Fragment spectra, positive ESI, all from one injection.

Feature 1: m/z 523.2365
523.2366|100 precursor
465.2313|27 C19H38NaO11+ (loss of C2H2O2)
182.1906|19
87.0443|12 C4H7O2+
183.1943|5
89.0599|4 C4H9O2+
88.0475|3
98.9844|3
113.0599|2 C6H9O2+
89.0484|1
Result: Tentatively COC(=O)COCCOCCOCCOCCOCCOCCOCCOCCOCC(=O)O (C21H40O13, [M+Na]+). This ion alone may not settle the call. (p = 0.61). RT 4.9 min.

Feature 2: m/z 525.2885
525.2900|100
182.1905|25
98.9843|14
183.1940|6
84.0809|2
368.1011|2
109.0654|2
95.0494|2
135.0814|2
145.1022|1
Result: Ion formula C22H46NaO12+; adduct and structure open. This ion alone may not settle the call. RT 4.9 min.

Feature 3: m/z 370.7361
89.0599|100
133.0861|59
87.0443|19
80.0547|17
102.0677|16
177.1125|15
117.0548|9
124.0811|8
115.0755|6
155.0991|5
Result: Fragments with one fitting formula: 117.0548 C5H9O3+, 115.0755 C6H11O2+, 89.0599 C4H9O2+, 87.0443 C4H7O2+. RT 5.0 min.

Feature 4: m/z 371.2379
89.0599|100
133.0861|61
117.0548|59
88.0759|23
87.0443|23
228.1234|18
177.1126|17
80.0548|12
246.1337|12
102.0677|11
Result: Fragments with one fitting formula: 117.0548 C5H9O3+, 89.0599 C4H9O2+, 88.0759 C4H10NO+, 87.0443 C4H7O2+. RT 5.0 min.

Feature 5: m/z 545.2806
117.0548|100 C5H9O3+
103.0391|59 C4H7O3+
89.0599|12 C4H9O2+
161.0813|9 C7H13O4+
87.0442|9 C4H7O2+
133.0860|7
103.0754|6 C5H11O2+
147.0653|5 C6H11O4+
131.0704|4
Result: Tentatively COC(=O)COCCOCCOCCOCCOCCOCCOCCOCCOCCOCC(=O)O (C23H44O14, [M+H]+). Class: Carboxylic acids and derivatives. (p = 0.64). RT 5.1 min.
Ranked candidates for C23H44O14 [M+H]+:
COC(=O)COCCOCCOCCOCCOCCOCCOCCOCCOCCOCC(=O)O 0.64
not listed 0.36

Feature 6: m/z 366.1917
366.1918|100 precursor
237.0398|65 C11H9O6+ (loss of C8H19N)
156.1750|38 C10H22N+
193.0135|33 C9H5O5+ (loss of C10H23NO)
302.1218|24
272.1115|24
174.1856|10
334.1488|9
100.1122|8 C6H14N+
230.1010|7
Result: Best ion formula, uncertain: C19H28NO6+. (p = 0.59). RT 5.2 min.

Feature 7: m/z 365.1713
164.0709|100 C9H10NO2+
301.1182|83 C16H17N2O4+ (loss of C2H8O2)
333.1449|67 C17H21N2O5+ (loss of CH4O)
273.1241|53 C15H17N2O3+ (loss of C3H8O3)
182.0815|53 C9H12NO3+ (loss of C9H13NO3)
150.0552|51 C8H8NO2+
196.0972|27 C10H14NO3+ (loss of C8H11NO3)
283.1082|27 C16H15N2O3+ (loss of C2H10O3)
140.0708|23 C7H10NO2+
255.1147|22
Result: C18H25N2O6+; most likely C18H24N2O6 as [M+H]+. No structure assigned. (p = 0.77). RT 5.2 min.

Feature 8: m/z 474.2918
103.0756|100 C5H11O2+
117.0548|97 C5H9O3+
147.1018|43 C7H15O3+
89.0599|15 C4H9O2+
161.0813|11 C7H13O4+
133.0861|9
331.1297|5
87.0443|5 C4H7O2+
117.0912|3
Result: Tentatively COCCOCCOCCOCCOCCOCCOCCOCCOCC(=O)OC (C20H40O11, [M+NH4]+). (p = 0.67). RT 5.3 min.
Ranked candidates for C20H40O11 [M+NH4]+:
COCCOCCOCCOCCOCCOCCOCCOCCOCC(=O)OC 0.67
COCCOCCOCCOCCOCCOCCOCCOCCOCCC(=O)O 0.05
not listed 0.28

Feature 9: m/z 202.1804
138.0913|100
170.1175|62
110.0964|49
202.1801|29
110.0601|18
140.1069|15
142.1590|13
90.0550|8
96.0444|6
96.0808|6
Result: C11H24NO2+; most likely C11H23NO2 as [M+H]+. No structure assigned. Much of the strong signal is not assigned to this ion. RT 5.4 min.

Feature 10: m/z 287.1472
287.1474|100 precursor
85.0287|92 C4H5O2+
86.0320|34
228.1317|14
184.1700|10
256.2277|6
81.0701|5 C6H9+
191.1068|4 C12H15O2+ (loss of H9NaO4)
177.0915|4 C11H13O2+ (loss of CH11NaO4)
107.0857|4 C8H11+ (loss of C4H13NaO6)
Result: [M+Na]+ of C12H24O6; a weak lead is 2-hexoxy-6-(hydroxymethyl)oxane-3,4,5-triol, CCCCCCOC1OC(CO)C(O)C(O)C1O or something close to it. (p = 0.62). RT 5.9 min.
Ranked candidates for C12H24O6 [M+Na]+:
2-hexoxy-6-(hydroxymethyl)oxane-3,4,5-triol, CCCCCCOC1OC(CO)C(O)C(O)C1O 0.62
not listed 0.38

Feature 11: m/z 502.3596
117.0548|100 C5H9O3+
131.0705|62 C6H11O3+
89.0599|39 C4H9O2+
133.0861|19
103.0755|16 C5H11O2+
87.0443|13 C4H7O2+
147.1018|12 C7H15O3+
161.0812|10 C7H13O4+
175.0968|6 C8H15O4+
101.0599|6 C5H9O2+
Result: C23H52NO10+; most likely C23H48O10 as [M+NH4]+. No structure assigned. This scan alone may not settle the call. (p = 0.86). RT 5.9 min.
Ranked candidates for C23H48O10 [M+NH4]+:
CC(CO)OCC(C)OCC(C)OCC(C)OCC(C)OCCOCCOCCOCCO (in silico) 0.07
CC(O)COC(C)COC(C)COC(C)COC(C)COCCOCCOCCOCCO (in silico) 0.07
not listed 0.86

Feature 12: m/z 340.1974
131.0705|100 C6H11O3+
117.0548|35 C5H9O3+
117.0912|11 C6H13O2+
145.0862|11 C7H13O3+ (loss of C7H17NO5)
126.0916|5
323.2066|4
175.1332|3
89.0599|3
Result: C14H30NO8+; most likely C14H26O8 as [M+NH4]+. No structure assigned. This scan alone may not settle the call. (p = 0.78). RT 6.0 min.

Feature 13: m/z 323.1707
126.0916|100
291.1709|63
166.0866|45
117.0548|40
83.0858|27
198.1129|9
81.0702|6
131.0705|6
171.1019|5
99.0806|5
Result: Fragments with one fitting formula: 171.1019 C9H15O3+, 166.0866 C9H12NO2+, 131.0705 C6H11O3+, 126.0916 C7H12NO+, 117.0548 C5H9O3+, 99.0806 C6H11O+, 83.0858 C6H11+, 81.0702 C6H9+. RT 6.2 min.

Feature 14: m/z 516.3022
117.0549|100 C5H9O3+
131.0705|56 C6H11O3+
133.0862|27
89.0599|27 C4H9O2+
103.0756|17 C5H11O2+
117.0912|11 C6H13O2+
145.0862|11 C7H13O3+
147.1019|11 C7H15O3+
115.0756|10 C6H11O2+
191.1281|9 C9H19O4+
Result: C22H46NO12+; most likely C22H42O12 as [M+NH4]+. No structure assigned. (p = 0.84). RT 6.5 min.

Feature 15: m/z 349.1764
285.1239|100 C16H17N2O3+ (loss of C2H8O2)
257.1290|96 C15H17N2O2+ (loss of C3H8O3)
317.1500|43 C17H21N2O4+ (loss of CH4O)
229.1347|9 C14H17N2O+ (loss of C4H8O4)
243.1143|7
212.1074|4
240.1022|4
Result: C18H25N2O5+; most likely C18H24N2O5 as [M+H]+. No structure assigned. (p = 0.90). RT 7.1 min.

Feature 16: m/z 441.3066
89.0600|100 C4H9O2+
133.0862|59
177.1125|14 C8H17O4+
115.1120|13 C7H15O+
87.0444|11 C4H7O2+
103.0757|10 C5H11O2+
131.0705|10 C6H11O3+
115.0757|8 C6H11O2+
159.1379|7 C9H19O2+
327.2005|5
Result: C21H45O9+; most likely C21H44O9 as [M+H]+. No structure assigned. (p = 0.77). RT 7.1 min.

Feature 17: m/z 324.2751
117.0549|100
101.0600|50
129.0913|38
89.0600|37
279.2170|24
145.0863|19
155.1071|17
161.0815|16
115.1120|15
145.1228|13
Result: Losses from the precursor: C2H7N to 279.2170. Fragments with one fitting formula: 117.0549 C5H9O3+, 115.1120 C7H15O+, 101.0600 C5H9O2+, 89.0600 C4H9O2+. RT 7.1 min.

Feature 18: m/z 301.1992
301.1980|100 precursor
99.0443|21 C5H7O2+
100.0476|9
197.0448|7
238.2170|2
85.0287|2 C4H5O2+
242.1473|2
256.2273|2
95.0857|2 C7H11+
81.0702|1 C6H9+
Result: C14H30NaO5+; most likely C14H30O5 as [M+Na]+. No structure assigned. This ion alone may not settle the call. (p = 0.78). RT 7.2 min.

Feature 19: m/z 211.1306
211.1309|100 precursor
151.0758|21
151.1121|20 C10H15O+ (loss of H5NaO2)
179.1069|16
133.1014|16
137.0963|11 C9H13O+ (loss of CH7NaO2)
193.1226|10
119.0858|9 C9H11+ (loss of CH9NaO3)
137.0600|9
105.0701|9 C8H9+ (loss of C2H11NaO3)
Result: Best ion formula, uncertain: C10H20NaO3+. (p = 0.75). RT 7.3 min.

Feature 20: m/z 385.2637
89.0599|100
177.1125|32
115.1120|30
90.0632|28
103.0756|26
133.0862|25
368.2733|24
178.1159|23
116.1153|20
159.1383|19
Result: Fragments with one fitting formula: 159.1383 C9H19O2+, 115.1120 C7H15O+, 103.0756 C5H11O2+, 89.0599 C4H9O2+. RT 7.3 min.

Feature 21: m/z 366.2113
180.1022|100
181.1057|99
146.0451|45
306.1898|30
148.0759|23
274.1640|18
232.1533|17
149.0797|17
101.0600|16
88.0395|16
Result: Losses from the precursor: C2H4O2 to 306.1898. Fragments with one fitting formula: 146.0451 C5H8NO4+, 101.0600 C5H9O2+, 88.0395 C3H6NO2+. RT 7.3 min.

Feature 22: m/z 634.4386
89.0599|100 C4H9O2+
133.0862|74
87.0443|22 C4H7O2+
177.1125|22 C8H17O4+
115.1120|11 C7H15O+
159.1384|9 C9H19O2+
103.0756|9 C5H11O2+
131.0706|7 C6H11O3+
117.0912|5 C6H13O2+
175.0970|5 C8H15O4+
Result: Best ion formula, uncertain: C29H64NO13+. (p = 0.66). RT 7.4 min.
Ranked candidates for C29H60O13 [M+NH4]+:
CC(CO)OCC(C)OCC(C)OCC(C)OCC(C)OCCOCCOCCOCCOCCOCCOCCO (in silico) 0.13
CCC(C)COCCOCCOCCOCCOCCOCCOCCOCCOCCOCCOCCOCCO 0.04
not listed 0.83

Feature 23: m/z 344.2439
344.2455|100 precursor
109.1015|89 C8H13+
99.0443|61 C5H7O2+
127.1120|33 C8H15O+
123.1171|20 C9H15+
81.0702|20 C6H9+
141.1277|11 C9H17O+
303.1954|10
285.1693|9 C15H25O5+ (loss of C3H9N)
95.0858|5 C7H11+
Result: Best ion formula, uncertain: C18H34NO5+. (p = 0.86). RT 7.5 min.

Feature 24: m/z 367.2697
89.0599|100 C4H9O2+
121.1013|52 C9H13+
289.1437|48
217.1232|47
103.0755|46 C5H11O2+
107.0858|43 C8H11+
203.0621|43
95.0857|39 C7H11+
81.0702|39 C6H9+
243.1384|36
Result: C18H39O7+; most likely C18H38O7 as [M+H]+. No structure assigned. Class: Organooxygen compounds. This scan alone may not settle the call. (p = 0.92). RT 7.5 min.

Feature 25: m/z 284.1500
207.1020|100 C12H15O3+ (loss of C2H7NO2)
107.0493|24 C7H7O+ (loss of C7H15NO4)
249.1127|22 C14H17O4+ (loss of H2O + NH3)
252.1606|17
193.0501|13
100.0759|13
167.0708|12 C9H11O3+ (loss of C5H11NO2)
235.0975|11 C13H15O4+ (loss of CH7NO)
93.0701|10 C7H9+ (loss of C7H13NO5)
267.1596|9
Result: C14H22NO5+; most likely C14H18O5 as [M+NH4]+. No structure assigned. (p = 0.86). RT 7.5 min.

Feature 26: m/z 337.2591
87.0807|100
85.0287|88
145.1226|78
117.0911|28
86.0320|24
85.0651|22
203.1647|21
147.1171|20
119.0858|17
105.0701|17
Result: Formula candidates: C17H37O6+ (score 0.71, explains 83%). Top candidate: [M+H]+ of C17H36O6. Assuming C17H37O6+: fragments: 203.1647 C11H23O3+, 147.1171 C11H15+, 145.1226 C8H17O2+, 119.0858 C9H11+, 117.0911 C6H13O2+, 105.0701 C8H9+, 87.0807 C5H11O+, 85.0651 C5H9O+, 85.0287 C4H5O2+. RT 7.6 min.

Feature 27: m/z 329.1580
329.1577|100 precursor
284.2225|10
284.2586|4
311.1290|3
95.0857|3 C7H11+
311.1656|3
97.0650|3 C6H9O+
217.1594|3
268.0613|3
107.0858|3 C8H11+
Result: C14H26NaO7+; most likely C14H26O7 as [M+Na]+. No structure assigned. This ion alone may not settle the call. (p = 0.76). RT 7.6 min.

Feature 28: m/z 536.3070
117.0549|100 C5H9O3+
121.0651|60 C8H9O+
165.0914|27 C10H13O2+
93.0701|11 C7H9+
161.0813|11 C7H13O4+
209.1176|9 C12H17O3+
87.0443|7 C4H7O2+
536.3076|4 precursor
147.0808|4 C10H11O+
89.0600|4 C4H9O2+
Result: Tentatively COC(=O)COCCOCCOCCOCCOCCOCCOCCOCCOc1ccccc1 (C25H42O11, [M+NH4]+). (p = 0.57). RT 8.0 min.
Ranked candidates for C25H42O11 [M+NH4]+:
COC(=O)COCCOCCOCCOCCOCCOCCOCCOCCOc1ccccc1 0.57
O=C(O)CCOCCOCCOCCOCCOCCOCCOCCOCCOc1ccccc1 0.08
not listed 0.35

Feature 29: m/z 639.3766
496.2819|100 C28H38N3O5+ (loss of C7H13NO2)
621.3664|87 C35H49N4O6+ (loss of H2O)
372.2052|79 C21H28N2O4+•
371.1975|35 C21H27N2O4+
315.1709|16 C18H23N2O3+
299.1757|10 C18H23N2O2+
357.1819|9 C20H25N2O4+
303.1707|7 C17H23N2O3+
194.1182|6 C11H16NO2+
285.1603|6 C17H21N2O2+
Result: Best ion formula, uncertain: C35H51N4O7+. (p = 0.68). RT 8.3 min.

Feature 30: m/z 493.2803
135.0807|100 C9H11O+
223.1334|96 C13H19O3+
267.1597|86 C15H23O4+
89.0599|36
133.0862|34
161.0964|17 C11H13O+
179.1069|13 C11H15O2+
311.1859|9 C17H27O5+ (loss of C10H14O3)
107.0492|8 C7H7O+
205.1228|4 C13H17O2+
Result: Tentatively CC(C)(c1ccc(OCCOCCOCCO)cc1)c1ccc(OCCOCCOCCO)cc1 (C27H40O8, [M+H]+). Class: Benzene and substituted derivatives. (p = 0.52). RT 8.5 min.
Ranked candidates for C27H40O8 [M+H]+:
CC(C)(c1ccc(OCCOCCOCCO)cc1)c1ccc(OCCOCCOCCO)cc1 0.52
CCC(c1ccc(OCCOCCOCCO)cc1)c1ccc(OCCOCCOCCO)cc1 0.04
not listed 0.44

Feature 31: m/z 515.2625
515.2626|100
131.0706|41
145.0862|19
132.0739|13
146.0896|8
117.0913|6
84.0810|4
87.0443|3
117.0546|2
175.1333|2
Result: Fragments with one fitting formula: 145.0862 C7H13O3+, 131.0706 C6H11O3+, 117.0913 C6H13O2+, 117.0546 C5H9O3+, 87.0443 C4H7O2+, 84.0810 C5H10N+. RT 8.5 min.

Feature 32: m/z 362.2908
173.1176|100 C9H17O3+ (loss of C10H23NO2)
187.1332|54 C10H19O3+ (loss of C9H21NO2)
109.1014|52 C8H13+
277.2167|37 C18H29O2+ (loss of CH11NO3)
155.1069|37 C9H15O2+
125.0964|22 C8H13O+
203.1279|21 C10H19O4+ (loss of C9H21NO)
81.0702|16 C6H9+
97.1014|15 C7H13+
107.0857|15 C8H11+
Result: C19H40NO5+; most likely C19H36O5 as [M+NH4]+. No structure assigned. Class: Fatty Acyls. (p = 0.96). RT 9.0 min.

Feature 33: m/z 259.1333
259.1336|100 precursor
227.1840|26
241.1232|13 C16H17O2+ (loss of H2O)
199.1122|13 C14H15O+ (loss of C2H4O2)
157.1016|8 C12H13+ (loss of C4H6O3)
213.1282|8 C15H17O+ (loss of CH2O2)
171.1172|8 C13H15+ (loss of C3H4O3)
81.0701|6 C6H9+ (loss of C10H10O3)
185.1328|6 C14H17+ (loss of C2H2O3)
185.0967|6 C13H13O+ (loss of C3H6O2)
Result: Ion formula C16H19O3+; adduct and structure open. (p = 1.00). RT 9.1 min.

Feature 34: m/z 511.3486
145.0863|100 C7H13O3+
113.0599|17 C6H9O2+
87.0443|16 C4H7O2+
131.0706|9 C6H11O3+
89.0599|8 C4H9O2+
117.0550|7 C5H9O3+
114.0633|5
133.0862|5
81.0701|4 C6H9+
95.0858|4
Result: Best ion formula, uncertain: C25H51O10+. This ion alone may not settle the call. (p = 0.84). RT 9.3 min.

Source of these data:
Source given for the study: environmental samples
Mass spectrometer: Q Exactive
Preparation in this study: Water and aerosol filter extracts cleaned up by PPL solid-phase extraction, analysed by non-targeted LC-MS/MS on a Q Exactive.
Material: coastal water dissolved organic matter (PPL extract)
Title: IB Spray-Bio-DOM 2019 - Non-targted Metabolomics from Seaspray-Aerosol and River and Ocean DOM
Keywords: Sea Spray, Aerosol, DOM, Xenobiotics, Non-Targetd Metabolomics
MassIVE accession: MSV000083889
